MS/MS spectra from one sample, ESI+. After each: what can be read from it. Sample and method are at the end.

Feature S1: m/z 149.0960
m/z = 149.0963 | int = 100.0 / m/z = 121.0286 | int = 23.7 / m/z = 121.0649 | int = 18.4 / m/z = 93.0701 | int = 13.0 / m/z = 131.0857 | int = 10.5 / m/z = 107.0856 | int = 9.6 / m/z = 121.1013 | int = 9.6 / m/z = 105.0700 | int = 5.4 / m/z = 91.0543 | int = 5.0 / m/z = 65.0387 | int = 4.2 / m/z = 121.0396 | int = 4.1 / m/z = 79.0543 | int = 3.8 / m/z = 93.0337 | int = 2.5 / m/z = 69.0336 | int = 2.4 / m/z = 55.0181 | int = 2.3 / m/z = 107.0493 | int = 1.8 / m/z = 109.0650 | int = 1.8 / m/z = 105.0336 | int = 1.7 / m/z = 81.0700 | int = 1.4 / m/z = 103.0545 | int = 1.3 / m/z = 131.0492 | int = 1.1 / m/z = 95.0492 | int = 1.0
The ion is C10H13O+. (p = 1.00). tR 12.0 min.
Peak assignments: 55.0181 = C3H3O+ (C7H10 lost); 65.0387 = C5H5+ (C5H8O lost); 69.0336 = C4H5O+ (C6H8 lost); 79.0543 = C6H7+ (C4H6O lost); 81.0700 = C6H9+ (C4H4O lost); 91.0543 = C7H7+ (C3H6O lost); 93.0337 = C6H5O+ (C4H8 lost); 93.0701 = C7H9+ (C3H4O lost); 95.0492 = C6H7O+ (C4H6 lost); 103.0545 = C8H7+ (C2H6O lost); 105.0336 = C7H5O+ (C3H8 lost); 105.0700 = C8H9+ (C2H4O lost); 107.0493 = C7H7O+ (C3H6 lost); 107.0856 = C8H11+ (C2H2O lost); 109.0650 = C7H9O+ (C3H4 lost); 121.0649 = C8H9O+ (C2H4 lost); 121.1013 = C9H13+ (CO lost); 131.0857 = C10H11+ (H2O lost); 149.0963 = precursor

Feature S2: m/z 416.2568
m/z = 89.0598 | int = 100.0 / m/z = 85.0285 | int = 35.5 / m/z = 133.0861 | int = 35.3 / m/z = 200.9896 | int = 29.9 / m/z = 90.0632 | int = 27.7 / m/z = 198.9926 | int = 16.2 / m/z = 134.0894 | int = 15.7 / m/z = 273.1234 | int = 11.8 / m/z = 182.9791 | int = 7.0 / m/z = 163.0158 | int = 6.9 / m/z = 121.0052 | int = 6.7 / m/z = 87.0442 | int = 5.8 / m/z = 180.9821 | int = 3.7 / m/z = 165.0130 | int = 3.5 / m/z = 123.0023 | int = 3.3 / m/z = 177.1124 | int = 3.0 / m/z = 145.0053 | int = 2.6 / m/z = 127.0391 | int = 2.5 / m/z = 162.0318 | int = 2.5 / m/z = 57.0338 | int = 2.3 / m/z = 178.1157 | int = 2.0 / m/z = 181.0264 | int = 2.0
[M+H]+ of C18H38O10; best candidate, uncertain: Nonaethylene glycol, OCCOCCOCCOCCOCCOCCOCCOCCOCCO. The selected precursor is its M+1 isotope peak. (p = 0.59). tR 12.0 min.

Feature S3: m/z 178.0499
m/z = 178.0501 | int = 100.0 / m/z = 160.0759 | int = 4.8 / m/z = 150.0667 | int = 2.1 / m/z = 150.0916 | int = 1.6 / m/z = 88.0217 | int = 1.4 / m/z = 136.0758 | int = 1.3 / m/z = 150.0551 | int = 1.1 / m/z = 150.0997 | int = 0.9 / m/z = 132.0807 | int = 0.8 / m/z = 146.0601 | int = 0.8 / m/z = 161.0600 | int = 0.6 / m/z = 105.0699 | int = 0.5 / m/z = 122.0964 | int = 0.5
Best ion formula, uncertain: C9H8NO3+. The call may need more than this one scan. tR 12.1 min.

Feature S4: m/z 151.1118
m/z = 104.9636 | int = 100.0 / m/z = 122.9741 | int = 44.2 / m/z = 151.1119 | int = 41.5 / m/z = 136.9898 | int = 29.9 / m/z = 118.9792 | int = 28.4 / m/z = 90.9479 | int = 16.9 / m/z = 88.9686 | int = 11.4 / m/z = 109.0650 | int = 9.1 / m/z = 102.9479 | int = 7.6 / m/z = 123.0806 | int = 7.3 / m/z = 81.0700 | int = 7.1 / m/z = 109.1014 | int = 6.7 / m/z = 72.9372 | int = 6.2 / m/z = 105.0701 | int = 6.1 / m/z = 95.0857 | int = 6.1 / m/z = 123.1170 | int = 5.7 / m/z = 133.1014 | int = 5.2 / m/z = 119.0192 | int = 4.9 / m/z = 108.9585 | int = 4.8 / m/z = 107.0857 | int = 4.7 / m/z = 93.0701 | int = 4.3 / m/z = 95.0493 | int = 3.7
Best ion formula, uncertain: C10H15O+. Some main peaks are unassigned, so the spectrum may be mixed. tR 12.9 min.

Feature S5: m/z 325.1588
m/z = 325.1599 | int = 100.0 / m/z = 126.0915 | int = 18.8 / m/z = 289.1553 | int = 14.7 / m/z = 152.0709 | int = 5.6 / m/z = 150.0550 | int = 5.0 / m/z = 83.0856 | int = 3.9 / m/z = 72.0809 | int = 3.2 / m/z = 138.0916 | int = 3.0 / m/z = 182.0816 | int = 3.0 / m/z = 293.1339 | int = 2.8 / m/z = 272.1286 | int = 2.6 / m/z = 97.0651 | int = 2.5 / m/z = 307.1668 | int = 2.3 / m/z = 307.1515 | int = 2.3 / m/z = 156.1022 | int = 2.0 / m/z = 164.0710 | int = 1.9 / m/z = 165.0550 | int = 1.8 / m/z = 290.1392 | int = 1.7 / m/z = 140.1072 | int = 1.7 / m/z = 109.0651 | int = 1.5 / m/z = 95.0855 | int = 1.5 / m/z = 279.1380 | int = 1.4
[M+Na]+ of C11H22N6O4; best candidate, uncertain: COCN(COC)c1nc(N)nc(N(COC)COC)n1. Another ion of the same compound would help confirm this. (p = 0.56). tR 13.1 min.
Peak assignments: 72.0809 = C4H10N+; 83.0856 = C6H11+; 95.0855 = C7H11+; 97.0651 = C6H9O+; 109.0651 = C7H9O+; 126.0915 = C7H12NO+ (C4H10N5NaO3 lost); 138.0916 = C8H12NO+ (C3H10N5NaO3 lost); 140.1072 = C8H14NO+ (C3H8N5NaO3 lost); 150.0550 = C8H8NO2+ (C3H14N5NaO2 lost); 152.0709 = C8H10NO2+ (C3H12N5NaO2 lost); 156.1022 = C8H14NO2+ (C3H8N5NaO2 lost); 293.1339 = C10H18N6NaO3+ (CH4O lost); 325.1599 = precursor

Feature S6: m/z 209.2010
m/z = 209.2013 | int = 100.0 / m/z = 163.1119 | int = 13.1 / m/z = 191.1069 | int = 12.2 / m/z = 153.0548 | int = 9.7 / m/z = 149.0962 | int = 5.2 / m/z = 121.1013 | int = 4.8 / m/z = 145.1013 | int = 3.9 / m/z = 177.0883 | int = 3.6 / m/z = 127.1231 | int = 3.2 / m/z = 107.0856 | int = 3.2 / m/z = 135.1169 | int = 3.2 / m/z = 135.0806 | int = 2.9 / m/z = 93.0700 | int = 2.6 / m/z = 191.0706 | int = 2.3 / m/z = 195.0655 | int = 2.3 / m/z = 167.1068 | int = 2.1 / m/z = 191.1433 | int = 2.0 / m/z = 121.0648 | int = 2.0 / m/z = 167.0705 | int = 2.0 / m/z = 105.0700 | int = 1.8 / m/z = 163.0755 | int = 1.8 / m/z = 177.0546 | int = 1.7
Best ion formula, uncertain: C13H25N2+. The call may need more than this one scan. tR 13.7 min.

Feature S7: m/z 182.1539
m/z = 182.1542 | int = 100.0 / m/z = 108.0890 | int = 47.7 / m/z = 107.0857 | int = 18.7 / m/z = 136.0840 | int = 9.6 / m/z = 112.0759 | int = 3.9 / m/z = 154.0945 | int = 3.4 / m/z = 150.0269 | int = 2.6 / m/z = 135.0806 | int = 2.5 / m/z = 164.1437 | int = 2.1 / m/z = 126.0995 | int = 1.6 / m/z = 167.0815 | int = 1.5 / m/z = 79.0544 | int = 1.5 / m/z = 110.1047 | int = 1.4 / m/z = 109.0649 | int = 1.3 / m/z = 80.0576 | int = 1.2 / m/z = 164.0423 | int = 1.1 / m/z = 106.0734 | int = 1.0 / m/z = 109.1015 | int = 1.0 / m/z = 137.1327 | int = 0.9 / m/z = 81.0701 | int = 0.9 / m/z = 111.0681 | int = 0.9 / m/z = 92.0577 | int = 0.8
Best ion formula, uncertain: C11H20NO+. tR 17.2 min.

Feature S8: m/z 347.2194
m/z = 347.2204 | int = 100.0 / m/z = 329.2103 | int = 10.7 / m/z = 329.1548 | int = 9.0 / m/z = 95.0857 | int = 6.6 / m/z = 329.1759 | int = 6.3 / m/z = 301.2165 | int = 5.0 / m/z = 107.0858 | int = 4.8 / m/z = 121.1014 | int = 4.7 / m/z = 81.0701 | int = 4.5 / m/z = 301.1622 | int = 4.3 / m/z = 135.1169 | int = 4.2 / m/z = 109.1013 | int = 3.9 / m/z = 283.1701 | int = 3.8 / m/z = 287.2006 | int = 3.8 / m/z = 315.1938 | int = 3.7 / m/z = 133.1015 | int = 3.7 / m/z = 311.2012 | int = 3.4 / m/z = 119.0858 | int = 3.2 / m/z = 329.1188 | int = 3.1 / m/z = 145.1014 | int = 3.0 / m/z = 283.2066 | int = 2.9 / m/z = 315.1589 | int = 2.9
Best ion formula, uncertain: C21H31O4+. (p = 0.78). tR 17.8 min.
Peak assignments: 81.0701 = C6H9+; 95.0857 = C7H11+; 107.0858 = C8H11+; 109.1013 = C8H13+; 119.0858 = C9H11+; 121.1014 = C9H13+; 133.1015 = C10H13+; 135.1169 = C10H15+; 145.1014 = C11H13+; 283.1701 = C19H23O2+ (C2H8O2 lost); 283.2066 = C20H27O+ (CH2O2 + H2O lost); 287.2006 = C19H27O2+ (C2H4O2 lost); 301.2165 = C20H29O2+ (CH2O2 lost); 311.2012 = C21H27O2+ (2 H2O lost); 329.2103 = C21H29O3+ (H2O lost); 347.2204 = precursor

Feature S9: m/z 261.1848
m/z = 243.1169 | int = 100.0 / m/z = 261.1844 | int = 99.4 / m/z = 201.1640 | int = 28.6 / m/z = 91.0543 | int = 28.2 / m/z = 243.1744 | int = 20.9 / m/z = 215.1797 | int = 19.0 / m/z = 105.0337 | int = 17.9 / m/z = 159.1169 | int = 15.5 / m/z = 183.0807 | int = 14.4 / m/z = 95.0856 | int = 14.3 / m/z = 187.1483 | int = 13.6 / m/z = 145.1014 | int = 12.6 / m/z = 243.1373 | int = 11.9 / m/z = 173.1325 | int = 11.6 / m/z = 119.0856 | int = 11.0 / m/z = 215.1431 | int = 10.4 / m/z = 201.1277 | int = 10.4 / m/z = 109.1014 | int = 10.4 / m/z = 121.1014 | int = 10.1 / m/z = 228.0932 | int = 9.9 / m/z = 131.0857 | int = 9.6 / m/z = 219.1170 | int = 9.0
The ion is C17H25O2+. (p = 0.98). tR 18.5 min.
Peak assignments: 91.0543 = C7H7+ (C10H18O2 lost); 95.0856 = C7H11+ (C10H14O2 lost); 105.0337 = C7H5O+ (C10H20O lost); 109.1014 = C8H13+ (C9H12O2 lost); 119.0856 = C9H11+ (C8H14O2 lost); 121.1014 = C9H13+ (C8H12O2 lost); 131.0857 = C10H11+ (C7H14O2 lost); 145.1014 = C11H13+ (C6H12O2 lost); 159.1169 = C12H15+ (C5H10O2 lost); 173.1325 = C13H17+ (C4H8O2 lost); 187.1483 = C14H19+ (C3H6O2 lost); 201.1277 = C14H17O+ (C3H8O lost); 201.1640 = C15H21+ (C2H4O2 lost); 215.1431 = C15H19O+ (C2H6O lost); 215.1797 = C16H23+ (CH2O2 lost); 243.1744 = C17H23O+ (H2O lost); 261.1844 = precursor

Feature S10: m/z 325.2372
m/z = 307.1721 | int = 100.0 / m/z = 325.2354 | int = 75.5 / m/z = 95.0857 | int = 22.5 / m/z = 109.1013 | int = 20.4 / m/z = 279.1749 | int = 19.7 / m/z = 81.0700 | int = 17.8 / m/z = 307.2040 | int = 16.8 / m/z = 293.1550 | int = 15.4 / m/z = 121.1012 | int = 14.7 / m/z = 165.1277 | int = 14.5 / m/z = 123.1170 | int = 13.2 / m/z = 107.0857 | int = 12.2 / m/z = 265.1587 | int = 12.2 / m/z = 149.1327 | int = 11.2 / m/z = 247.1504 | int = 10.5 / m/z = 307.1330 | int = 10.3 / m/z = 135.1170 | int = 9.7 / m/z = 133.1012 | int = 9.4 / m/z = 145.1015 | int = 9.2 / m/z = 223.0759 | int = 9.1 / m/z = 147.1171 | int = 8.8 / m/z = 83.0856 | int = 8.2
The ion is C19H33O4+. Another ion of the same compound would help confirm this. tR 18.7 min.

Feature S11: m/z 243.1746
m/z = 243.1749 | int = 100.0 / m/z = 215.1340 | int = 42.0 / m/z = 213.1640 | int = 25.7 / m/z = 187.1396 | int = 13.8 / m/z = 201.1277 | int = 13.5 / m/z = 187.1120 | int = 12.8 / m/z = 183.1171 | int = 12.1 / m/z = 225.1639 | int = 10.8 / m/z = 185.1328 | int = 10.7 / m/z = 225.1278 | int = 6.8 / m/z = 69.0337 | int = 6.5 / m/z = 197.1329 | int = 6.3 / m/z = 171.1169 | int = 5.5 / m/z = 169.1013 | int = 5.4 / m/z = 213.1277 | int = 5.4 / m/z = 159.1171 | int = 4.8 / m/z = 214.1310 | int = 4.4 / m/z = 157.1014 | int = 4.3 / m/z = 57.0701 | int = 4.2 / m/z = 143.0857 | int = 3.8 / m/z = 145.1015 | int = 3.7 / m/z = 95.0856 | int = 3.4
The ion is C17H23O+. (p = 1.00). tR 18.8 min.
Peak assignments: 57.0701 = C4H9+ (C13H14O lost); 69.0337 = C4H5O+ (C13H18 lost); 95.0856 = C7H11+ (C10H12O lost); 143.0857 = C11H11+ (C6H12O lost); 145.1015 = C11H13+ (C6H10O lost); 157.1014 = C12H13+ (C5H10O lost); 159.1171 = C12H15+ (C5H8O lost); 169.1013 = C13H13+ (C4H10O lost); 171.1169 = C13H15+ (C4H8O lost); 183.1171 = C14H15+ (C3H8O lost); 185.1328 = C14H17+ (C3H6O lost); 187.1120 = C13H15O+ (C4H8 lost); 197.1329 = C15H17+ (C2H6O lost); 201.1277 = C14H17O+ (C3H6 lost); 213.1277 = C15H17O+ (C2H6 lost); 213.1640 = C16H21+ (CH2O lost); 225.1639 = C17H21+ (H2O lost); 243.1749 = precursor

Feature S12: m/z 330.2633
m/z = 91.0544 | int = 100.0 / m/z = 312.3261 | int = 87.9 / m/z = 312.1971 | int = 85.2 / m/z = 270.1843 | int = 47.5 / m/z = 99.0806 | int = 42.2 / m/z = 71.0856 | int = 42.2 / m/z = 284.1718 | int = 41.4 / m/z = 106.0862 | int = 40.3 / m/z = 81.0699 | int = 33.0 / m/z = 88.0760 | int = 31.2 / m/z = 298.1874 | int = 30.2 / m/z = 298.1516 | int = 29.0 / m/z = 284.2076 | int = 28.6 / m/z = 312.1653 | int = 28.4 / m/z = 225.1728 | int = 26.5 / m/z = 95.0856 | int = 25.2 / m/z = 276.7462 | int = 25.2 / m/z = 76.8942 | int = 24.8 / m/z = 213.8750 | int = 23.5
Best ion formula, uncertain: C18H36NO4+. tR 18.8 min.

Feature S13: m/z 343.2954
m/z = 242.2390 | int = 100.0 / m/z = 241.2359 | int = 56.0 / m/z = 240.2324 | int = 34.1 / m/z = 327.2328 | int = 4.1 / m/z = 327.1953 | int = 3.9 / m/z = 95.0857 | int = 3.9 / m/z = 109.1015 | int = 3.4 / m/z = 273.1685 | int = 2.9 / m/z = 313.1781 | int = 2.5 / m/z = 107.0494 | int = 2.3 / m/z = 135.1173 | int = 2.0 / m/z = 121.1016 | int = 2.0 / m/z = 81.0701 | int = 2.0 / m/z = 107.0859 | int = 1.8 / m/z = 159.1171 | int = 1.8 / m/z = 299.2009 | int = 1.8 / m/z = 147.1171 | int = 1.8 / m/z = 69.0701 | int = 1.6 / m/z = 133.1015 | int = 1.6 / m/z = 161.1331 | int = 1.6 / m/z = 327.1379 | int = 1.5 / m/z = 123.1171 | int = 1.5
The ion is C19H39N2O3+. Some main peaks are unassigned, so the spectrum may be mixed. tR 19.0 min.

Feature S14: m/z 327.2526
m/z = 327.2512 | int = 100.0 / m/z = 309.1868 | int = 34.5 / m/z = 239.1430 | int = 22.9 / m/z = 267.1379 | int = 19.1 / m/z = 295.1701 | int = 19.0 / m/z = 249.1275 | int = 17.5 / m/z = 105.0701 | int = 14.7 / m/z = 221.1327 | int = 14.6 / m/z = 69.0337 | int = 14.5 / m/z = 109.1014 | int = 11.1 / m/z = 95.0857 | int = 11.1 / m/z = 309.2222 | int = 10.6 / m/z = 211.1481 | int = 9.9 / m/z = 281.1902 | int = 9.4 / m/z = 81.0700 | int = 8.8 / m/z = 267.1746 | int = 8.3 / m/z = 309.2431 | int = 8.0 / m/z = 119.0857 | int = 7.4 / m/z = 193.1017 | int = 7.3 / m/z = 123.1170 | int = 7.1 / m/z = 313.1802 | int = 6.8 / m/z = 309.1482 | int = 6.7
Best ion formula, uncertain: C19H35O4+. tR 19.0 min.

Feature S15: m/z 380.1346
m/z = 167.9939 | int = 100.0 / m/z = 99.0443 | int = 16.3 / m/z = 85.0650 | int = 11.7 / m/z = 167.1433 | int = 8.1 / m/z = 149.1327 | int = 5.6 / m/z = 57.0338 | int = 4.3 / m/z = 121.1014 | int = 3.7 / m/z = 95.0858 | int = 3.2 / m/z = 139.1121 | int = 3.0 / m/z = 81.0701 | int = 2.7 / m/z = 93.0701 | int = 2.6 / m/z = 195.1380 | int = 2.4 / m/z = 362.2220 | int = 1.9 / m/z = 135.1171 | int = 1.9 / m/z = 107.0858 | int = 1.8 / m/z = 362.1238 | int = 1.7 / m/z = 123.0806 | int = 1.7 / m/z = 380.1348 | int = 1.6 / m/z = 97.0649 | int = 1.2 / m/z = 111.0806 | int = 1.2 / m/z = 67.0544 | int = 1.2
Formula candidates: C19H26NO3S2+ (score 0.82, explains 97%). The first would be C19H25NO3S2 as [M+H]+. Under C19H26NO3S2+: peaks explained: 167.9939 C7H6NS2+, 167.1433 C11H19O+, 149.1327 C11H17+, 99.0443 C5H7O2+, 85.0650 C5H9O+, 57.0338 C3H5O+. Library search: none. tR 19.5 min.

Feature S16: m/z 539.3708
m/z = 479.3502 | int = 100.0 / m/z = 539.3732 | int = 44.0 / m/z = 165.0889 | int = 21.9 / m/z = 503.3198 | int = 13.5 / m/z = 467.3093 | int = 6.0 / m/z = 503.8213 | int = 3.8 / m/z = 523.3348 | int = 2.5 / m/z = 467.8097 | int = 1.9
Best ion formula, uncertain: C32H52NaO5+. (p = 0.52). tR 20.0 min.
Peak assignments: 165.0889 = C8H14NaO2+; 479.3502 = C30H48NaO3+ (C2H4O2 lost); 539.3732 = precursor

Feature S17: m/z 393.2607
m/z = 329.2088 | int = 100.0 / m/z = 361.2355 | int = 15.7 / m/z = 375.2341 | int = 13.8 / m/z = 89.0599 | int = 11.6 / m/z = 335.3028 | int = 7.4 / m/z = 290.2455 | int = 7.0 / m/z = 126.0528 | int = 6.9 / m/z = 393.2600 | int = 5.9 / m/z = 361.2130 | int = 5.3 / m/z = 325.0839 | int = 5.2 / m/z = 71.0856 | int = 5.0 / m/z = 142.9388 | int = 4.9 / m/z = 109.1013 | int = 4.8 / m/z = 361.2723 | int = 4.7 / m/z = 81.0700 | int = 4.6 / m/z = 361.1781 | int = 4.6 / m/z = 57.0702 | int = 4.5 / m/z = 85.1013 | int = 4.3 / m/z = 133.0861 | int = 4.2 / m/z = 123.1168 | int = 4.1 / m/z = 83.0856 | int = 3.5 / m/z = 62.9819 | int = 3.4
Mass differences fit CH4O to 361.2355. Fragments with one fitting formula: 89.0599 C4H9O2+. No confident formula. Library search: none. tR 20.1 min.

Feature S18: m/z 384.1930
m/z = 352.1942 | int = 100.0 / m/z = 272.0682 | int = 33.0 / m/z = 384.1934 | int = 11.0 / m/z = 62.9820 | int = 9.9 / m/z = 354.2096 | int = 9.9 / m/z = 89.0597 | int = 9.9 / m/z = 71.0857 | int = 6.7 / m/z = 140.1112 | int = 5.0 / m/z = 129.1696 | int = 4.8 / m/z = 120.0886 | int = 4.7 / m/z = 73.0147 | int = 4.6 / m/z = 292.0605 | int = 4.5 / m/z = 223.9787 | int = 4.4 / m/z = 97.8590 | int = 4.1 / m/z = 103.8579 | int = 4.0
Best ion formula, uncertain: C24H27NNaO2+. tR 20.3 min.

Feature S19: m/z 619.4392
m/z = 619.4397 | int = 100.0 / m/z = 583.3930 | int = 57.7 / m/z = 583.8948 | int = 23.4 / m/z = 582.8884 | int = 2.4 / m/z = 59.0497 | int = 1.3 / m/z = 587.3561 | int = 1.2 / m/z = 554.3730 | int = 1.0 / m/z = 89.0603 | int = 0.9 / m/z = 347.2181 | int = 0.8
The ion is C31H64NaO10+. Another ion of the same compound would help confirm this. tR 20.6 min.

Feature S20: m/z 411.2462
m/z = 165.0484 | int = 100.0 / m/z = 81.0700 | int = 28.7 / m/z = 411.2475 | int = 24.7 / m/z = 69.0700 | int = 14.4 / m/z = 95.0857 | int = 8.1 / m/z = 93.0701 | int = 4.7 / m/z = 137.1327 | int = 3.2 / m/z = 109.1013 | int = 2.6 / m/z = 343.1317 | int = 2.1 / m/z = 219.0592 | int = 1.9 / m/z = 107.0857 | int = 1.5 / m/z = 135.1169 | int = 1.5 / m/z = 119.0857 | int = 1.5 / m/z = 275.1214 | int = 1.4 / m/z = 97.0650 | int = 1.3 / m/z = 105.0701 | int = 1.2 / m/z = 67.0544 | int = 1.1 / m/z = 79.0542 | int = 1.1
Fragments with one fitting formula: 95.0857 C7H11+, 81.0700 C6H9+, 69.0700 C5H9+. Formula candidates: C25H35N2OS+ (score 0.32, explains 96%). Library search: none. tR 20.8 min.

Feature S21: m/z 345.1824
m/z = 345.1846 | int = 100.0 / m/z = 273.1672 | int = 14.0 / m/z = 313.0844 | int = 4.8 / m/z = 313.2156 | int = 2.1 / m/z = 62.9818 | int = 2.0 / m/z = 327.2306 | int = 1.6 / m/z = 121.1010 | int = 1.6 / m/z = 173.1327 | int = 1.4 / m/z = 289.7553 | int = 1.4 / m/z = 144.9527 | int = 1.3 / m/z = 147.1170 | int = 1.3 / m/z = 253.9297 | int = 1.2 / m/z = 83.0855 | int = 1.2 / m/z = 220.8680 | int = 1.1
Fragments with one fitting formula: 173.1327 C13H17+, 147.1170 C11H15+, 121.1010 C9H13+, 83.0855 C6H11+. No confident formula. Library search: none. tR 20.9 min.

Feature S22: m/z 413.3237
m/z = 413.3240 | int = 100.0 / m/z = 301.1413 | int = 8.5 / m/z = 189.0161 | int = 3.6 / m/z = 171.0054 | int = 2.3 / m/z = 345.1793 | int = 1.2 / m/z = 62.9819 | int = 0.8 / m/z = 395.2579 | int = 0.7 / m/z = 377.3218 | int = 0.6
Best ion formula, uncertain: C22H46NaO5+. Another ion of the same compound would help confirm this. tR 20.9 min.

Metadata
Mass spectrometer: Q Exactive HF
Extract: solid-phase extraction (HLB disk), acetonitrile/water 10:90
Method: LC-HRMS Q Exactive HF, positive mode
Material: river surface water
Setting: river, Luxembourg monitoring
Study: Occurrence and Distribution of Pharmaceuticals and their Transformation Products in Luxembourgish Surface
